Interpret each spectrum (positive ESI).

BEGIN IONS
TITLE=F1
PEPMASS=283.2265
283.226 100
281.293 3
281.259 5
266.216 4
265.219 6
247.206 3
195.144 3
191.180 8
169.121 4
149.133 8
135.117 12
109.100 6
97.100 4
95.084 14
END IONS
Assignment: Best ion formula, uncertain: C17H31O3+. tR 361 s.

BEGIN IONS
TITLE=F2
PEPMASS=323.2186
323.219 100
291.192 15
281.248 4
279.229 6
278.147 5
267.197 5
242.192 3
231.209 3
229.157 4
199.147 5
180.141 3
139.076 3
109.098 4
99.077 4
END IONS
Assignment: Best ion formula, uncertain: C19H31O4+. This scan alone may not settle the call. tR 362 s.

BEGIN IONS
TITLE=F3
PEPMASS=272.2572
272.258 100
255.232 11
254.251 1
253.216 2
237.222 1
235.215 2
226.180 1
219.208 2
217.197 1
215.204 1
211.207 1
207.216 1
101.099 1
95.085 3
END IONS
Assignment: Composition C16H34NO2+; not identified further. tR 363 s.

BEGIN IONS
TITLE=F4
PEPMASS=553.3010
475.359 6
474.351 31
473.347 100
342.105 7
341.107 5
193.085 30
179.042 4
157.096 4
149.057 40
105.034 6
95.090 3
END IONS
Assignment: C24H50NaO10S+; most likely C24H50O10S as [M+Na]+. No structure assigned. tR 363 s.
Peaks: 105.034 C7H5O+; 193.085 C11H13O3+; 473.347 C24H50NaO7+ (loss of SO3)
Ranked candidates for C24H50O10S [M+Na]+: CCCCCCCCCCCCOCCOCCOCCOCCOCCOCCOS(=O)(=O)O, p=0.51; not listed, p=0.49

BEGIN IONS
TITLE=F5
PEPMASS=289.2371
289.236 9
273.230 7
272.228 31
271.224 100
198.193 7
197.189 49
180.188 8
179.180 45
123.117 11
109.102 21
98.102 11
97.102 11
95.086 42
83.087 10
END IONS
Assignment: Tentatively the lipid MG 13:0 (C16H32O4, [M+H]+). tR 364 s.
Peaks: 83.087 C6H11+; 95.086 C7H11+; 97.102 C7H13+; 109.102 C8H13+; 123.117 C9H15+; 179.180 C13H23+; 197.189 C13H25O+ (loss of C3H8O3); 271.224 C16H31O3+ (loss of H2O); 289.236 precursor

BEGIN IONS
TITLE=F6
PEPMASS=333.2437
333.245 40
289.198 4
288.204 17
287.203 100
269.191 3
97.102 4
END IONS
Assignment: C18H37O3S+; most likely C18H36O3S as [M+H]+. No structure assigned. tR 370 s.
Peaks: 97.102 C7H13+; 287.203 C16H31O2S+ (loss of C2H6O); 333.245 precursor

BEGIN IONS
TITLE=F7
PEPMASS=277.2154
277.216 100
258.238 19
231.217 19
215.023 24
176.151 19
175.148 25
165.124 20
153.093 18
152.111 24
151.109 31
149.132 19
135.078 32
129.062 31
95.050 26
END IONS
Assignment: C18H29O2+; most likely C18H28O2 as [M+H]+. No structure assigned. Much of the strong signal is not assigned to this ion. tR 370 s.

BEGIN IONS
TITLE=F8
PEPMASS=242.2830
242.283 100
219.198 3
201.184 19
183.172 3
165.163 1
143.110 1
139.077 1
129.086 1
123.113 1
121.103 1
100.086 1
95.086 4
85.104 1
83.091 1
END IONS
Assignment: Best ion formula, uncertain: C16H36N+. This scan alone may not settle the call. tR 371 s.

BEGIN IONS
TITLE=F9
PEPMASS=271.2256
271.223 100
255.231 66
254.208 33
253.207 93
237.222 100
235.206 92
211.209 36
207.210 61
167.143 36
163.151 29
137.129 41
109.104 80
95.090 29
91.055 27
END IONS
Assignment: Precursor loses 2 H2O to 235.206, CH2O2 + H2O to 207.210. tR 372 s.

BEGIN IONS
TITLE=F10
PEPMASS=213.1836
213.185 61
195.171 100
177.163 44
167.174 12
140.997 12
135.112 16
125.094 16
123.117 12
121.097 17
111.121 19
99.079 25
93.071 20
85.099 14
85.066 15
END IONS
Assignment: C13H25O2+; most likely C13H24O2 as [M+H]+. No structure assigned. tR 373 s.

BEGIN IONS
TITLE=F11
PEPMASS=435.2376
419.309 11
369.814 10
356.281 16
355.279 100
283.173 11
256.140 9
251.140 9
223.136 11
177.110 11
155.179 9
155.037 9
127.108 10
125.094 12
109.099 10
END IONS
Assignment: Best ion formula, uncertain: C19H40NaO7S+. tR 373 s.
Peaks: 125.094 C6H14NaO+; 155.037 C4H11O4S+; 155.179 C11H23+; 223.136 C10H23O3S+; 355.279 C19H40NaO4+ (loss of SO3)
Ranked candidates for C19H40O7S [M+Na]+: 2-[2-(2-tridecoxyethoxy)ethoxy]ethyl hydrogen sulfate, CCCCCCCCCCCCCOCCOCCOCCOS(=O)(=O)O, p=0.38; not listed, p=0.62

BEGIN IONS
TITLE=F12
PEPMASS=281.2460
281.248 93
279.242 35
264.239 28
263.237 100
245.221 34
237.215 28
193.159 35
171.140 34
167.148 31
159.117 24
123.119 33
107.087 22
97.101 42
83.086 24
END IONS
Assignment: Composition C18H33O2+; not identified further. Much of the strong signal is not assigned to this ion. tR 374 s.

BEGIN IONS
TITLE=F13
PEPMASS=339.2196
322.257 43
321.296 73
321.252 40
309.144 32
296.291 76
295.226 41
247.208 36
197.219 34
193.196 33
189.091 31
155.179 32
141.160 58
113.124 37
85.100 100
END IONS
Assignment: Best ion formula, uncertain: C16H35O5S+. This scan alone may not settle the call. Much of the strong signal is not assigned to this ion. tR 375 s.

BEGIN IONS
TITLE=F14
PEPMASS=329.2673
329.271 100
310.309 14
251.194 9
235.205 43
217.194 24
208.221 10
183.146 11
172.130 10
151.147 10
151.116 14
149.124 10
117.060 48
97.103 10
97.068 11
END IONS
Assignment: Best ion formula, uncertain: C19H37O4+. This scan alone may not settle the call. tR 376 s.

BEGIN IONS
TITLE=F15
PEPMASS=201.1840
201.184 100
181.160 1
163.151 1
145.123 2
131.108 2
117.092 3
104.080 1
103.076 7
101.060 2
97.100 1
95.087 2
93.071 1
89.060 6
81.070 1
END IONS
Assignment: C12H25O2+; most likely C12H24O2 as [M+H]+. No structure assigned. Class: Fatty Acyls. tR 377 s.
Peaks: 81.070 C6H9+; 97.100 C7H13+; 101.060 C5H9O2+; 103.076 C5H11O2+ (loss of C7H14); 117.092 C6H13O2+ (loss of C6H12); 145.123 C8H17O2+ (loss of C4H8); 201.184 precursor
Ranked candidates for C12H24O2 [M+H]+: Dodecanoic acid, CCCCCCCCCCCC(=O)O, p=0.30; not listed, p=0.70

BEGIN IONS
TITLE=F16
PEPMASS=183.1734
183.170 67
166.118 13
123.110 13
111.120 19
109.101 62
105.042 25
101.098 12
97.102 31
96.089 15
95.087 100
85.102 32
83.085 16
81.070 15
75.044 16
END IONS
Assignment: Fragments with one fitting formula: 109.101 C8H13+, 97.102 C7H13+, 85.102 C6H13+, 83.085 C6H11+, 81.070 C6H9+. tR 377 s.

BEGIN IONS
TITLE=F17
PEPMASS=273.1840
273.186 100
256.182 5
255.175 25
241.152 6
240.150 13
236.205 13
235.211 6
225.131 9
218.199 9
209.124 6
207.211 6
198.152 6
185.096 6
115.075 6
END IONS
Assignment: Tentatively Galaxolidone, CC1COC(=O)c2cc3c(cc21)C(C)(C)C(C)C3(C)C or a related isomer (C18H24O2, [M+H]+). tR 377 s.

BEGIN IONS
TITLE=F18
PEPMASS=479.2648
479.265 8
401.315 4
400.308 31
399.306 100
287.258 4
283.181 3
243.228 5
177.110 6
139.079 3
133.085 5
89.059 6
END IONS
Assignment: [M+Na]+ of C21H44O8S; probably CCCCCCCCCCCCCOCCOCCOCCOCCOS(=O)(=O)O or a near isomer. tR 378 s.
Peaks: 89.059 C4H9O2+; 133.085 C6H13O3+; 399.306 C21H44NaO5+ (loss of SO3); 479.265 precursor
Ranked candidates for C21H44O8S [M+Na]+: CCCCCCCCCCCCCOCCOCCOCCOCCOS(=O)(=O)O, p=0.73; not listed, p=0.27

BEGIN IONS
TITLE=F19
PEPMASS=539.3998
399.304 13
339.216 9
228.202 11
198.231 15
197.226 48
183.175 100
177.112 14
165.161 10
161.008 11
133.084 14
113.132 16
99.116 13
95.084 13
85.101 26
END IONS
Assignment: Fragments with one fitting formula: 113.132 C8H17+, 99.116 C7H15+, 85.101 C6H13+. tR 378 s.

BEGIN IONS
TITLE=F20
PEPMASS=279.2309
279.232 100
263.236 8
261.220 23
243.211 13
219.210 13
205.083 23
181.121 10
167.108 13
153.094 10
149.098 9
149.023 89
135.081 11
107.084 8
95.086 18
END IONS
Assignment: Composition C18H31O2+; not identified further. tR 379 s.

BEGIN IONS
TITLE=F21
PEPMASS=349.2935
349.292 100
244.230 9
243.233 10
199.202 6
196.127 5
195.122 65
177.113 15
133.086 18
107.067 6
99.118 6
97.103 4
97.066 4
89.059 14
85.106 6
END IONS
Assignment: Tentatively 2-[2-[2-(2-undecoxyethoxy)ethoxy]ethoxy]ethanol, CCCCCCCCCCCOCCOCCOCCOCCO or a related isomer (C19H40O5, [M+H]+). Class: Organooxygen compounds. tR 379 s.
Peaks: 97.066 C6H9O+; 99.118 C7H15+; 195.122 C8H19O5+; 243.233 C15H31O2+; 349.292 precursor
Ranked candidates for C19H40O5 [M+H]+: 2-[2-[2-(2-undecoxyethoxy)ethoxy]ethoxy]ethanol, CCCCCCCCCCCOCCOCCOCCOCCO, p=0.31; 2-[2-[2-[2-(4-methyldecoxy)ethoxy]ethoxy]ethoxy]ethanol, CCCCCCC(C)CCCOCCOCCOCCOCCO, p=0.04; 2-[2-[2-[2-(3-methyldecoxy)ethoxy]ethoxy]ethoxy]ethanol, CCCCCCCC(C)CCOCCOCCOCCOCCO, p=0.04; not listed, p=0.61

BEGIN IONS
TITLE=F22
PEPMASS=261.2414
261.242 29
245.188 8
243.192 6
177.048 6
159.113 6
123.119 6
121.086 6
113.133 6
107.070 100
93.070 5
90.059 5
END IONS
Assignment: C15H33O3+; most likely C15H32O3 as [M+H]+. No structure assigned. Class: Organooxygen compounds. This scan alone may not settle the call. tR 380 s.
Peaks: 93.070 C7H9+; 107.070 C4H11O3+; 113.133 C8H17+; 121.086 C5H13O3+; 261.242 precursor
Ranked candidates for C15H32O3 [M+H]+: 2-(2-undecoxyethoxy)ethanol, CCCCCCCCCCCOCCOCCO, p=0.42; not listed, p=0.58

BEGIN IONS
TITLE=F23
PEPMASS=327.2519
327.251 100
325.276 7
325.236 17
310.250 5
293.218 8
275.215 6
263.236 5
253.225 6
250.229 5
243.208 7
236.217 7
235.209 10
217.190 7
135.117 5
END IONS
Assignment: Composition C19H35O4+; not identified further. This scan alone may not settle the call. tR 381 s.

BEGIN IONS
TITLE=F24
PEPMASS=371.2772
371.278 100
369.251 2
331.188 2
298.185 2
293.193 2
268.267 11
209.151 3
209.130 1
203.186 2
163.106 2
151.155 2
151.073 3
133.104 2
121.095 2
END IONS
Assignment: Composition C19H40NaO5+; not identified further. This ion alone may not settle the call. tR 381 s.

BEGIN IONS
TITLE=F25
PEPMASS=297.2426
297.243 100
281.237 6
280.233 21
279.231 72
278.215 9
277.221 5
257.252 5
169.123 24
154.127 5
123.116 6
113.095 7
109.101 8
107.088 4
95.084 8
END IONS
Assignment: Composition C18H33O3+; not identified further. This scan alone may not settle the call. tR 381 s.
Peaks: 109.101 C8H13+; 113.095 C7H13O+; 123.116 C9H15+; 169.123 C10H17O2+; 279.231 C18H31O2+ (loss of H2O); 297.243 precursor

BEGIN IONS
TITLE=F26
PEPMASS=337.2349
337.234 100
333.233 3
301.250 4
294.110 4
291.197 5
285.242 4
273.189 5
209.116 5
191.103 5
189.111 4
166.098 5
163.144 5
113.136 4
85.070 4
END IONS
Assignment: Composition C20H33O4+; not identified further. This scan alone may not settle the call. tR 383 s.

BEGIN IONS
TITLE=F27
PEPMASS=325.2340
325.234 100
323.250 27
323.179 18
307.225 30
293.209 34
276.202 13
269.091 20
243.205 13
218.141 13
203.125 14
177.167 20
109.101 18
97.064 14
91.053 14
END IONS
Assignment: Best ion formula, uncertain: C19H33O4+. This scan alone may not settle the call. tR 384 s.

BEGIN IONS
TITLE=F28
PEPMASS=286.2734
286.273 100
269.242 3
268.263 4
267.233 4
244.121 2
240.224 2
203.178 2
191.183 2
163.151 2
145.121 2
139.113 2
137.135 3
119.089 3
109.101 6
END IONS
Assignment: C17H36NO2+; most likely C17H35NO2 as [M+H]+. No structure assigned. tR 385 s.

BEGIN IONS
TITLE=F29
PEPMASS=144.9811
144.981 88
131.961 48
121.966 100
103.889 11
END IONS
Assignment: Best ion formula, uncertain: C2H7ClO3P+. Much of the strong signal is not assigned to this ion. tR 386 s.

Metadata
Sample origin: Homo sapiens
Mass spectrometer: maXis
Preparation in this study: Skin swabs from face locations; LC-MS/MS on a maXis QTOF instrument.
Run details: time: day 1, 24 hours after first use; treatment: Colgate facial cleanser; material: facial skin swab
Study: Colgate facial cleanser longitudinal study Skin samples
Keywords: Facial cleanser, skin, temporal
MassIVE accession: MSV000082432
